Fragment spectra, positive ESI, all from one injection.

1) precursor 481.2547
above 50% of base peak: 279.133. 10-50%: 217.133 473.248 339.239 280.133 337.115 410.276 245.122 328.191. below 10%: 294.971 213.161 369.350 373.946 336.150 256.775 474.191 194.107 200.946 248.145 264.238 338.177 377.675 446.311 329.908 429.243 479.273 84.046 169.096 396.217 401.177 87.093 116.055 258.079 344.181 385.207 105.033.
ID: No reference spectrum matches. No formula scored well. Low-mass fragments fit 84.046 C4H6NO+. RT 3.3 min.

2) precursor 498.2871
above 50% of base peak: 462.268 [C26H40NO4S+]. 10-50%: 480.278 [C26H42NO5S+] 463.272 307.166 126.023 [C2H8NO3S+] 337.247 498.290 [precursor] 355.260 [C24H35O2+] 496.276 416.688 86.099 320.255 110.987 213.168 [C13H25S+] 405.064 465.266. below 10%: 141.056 [C7H9O3+] 448.092 474.234 102.094 432.944 387.127 181.081 283.027 481.300 209.142 377.698 394.104 286.880 291.126 [C13H23O5S+] 337.108 354.878 109.000 162.113 [C7H16NO3+] 242.199 258.100 [C8H20NO6S+].
ID: Tentative composition C26H44NO6S+. RT 3.8 min.

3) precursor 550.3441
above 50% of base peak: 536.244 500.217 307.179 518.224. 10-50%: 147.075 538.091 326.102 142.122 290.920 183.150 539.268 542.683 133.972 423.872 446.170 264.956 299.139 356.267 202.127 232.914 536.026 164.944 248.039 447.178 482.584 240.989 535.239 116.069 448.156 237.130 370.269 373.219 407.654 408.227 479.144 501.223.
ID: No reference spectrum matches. No formula scored well. Low-mass fragments fit 147.075 C5H11N2O3+. RT 3.8 min.

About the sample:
Organism or sample type: Homo sapiens
MS platform: impact
Extract: ethanol-water (9:1)
Method: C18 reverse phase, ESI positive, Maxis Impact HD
Material: feces
Time: day 0
Clinical group: healthy
Study: Malawi Legume Study
Accession: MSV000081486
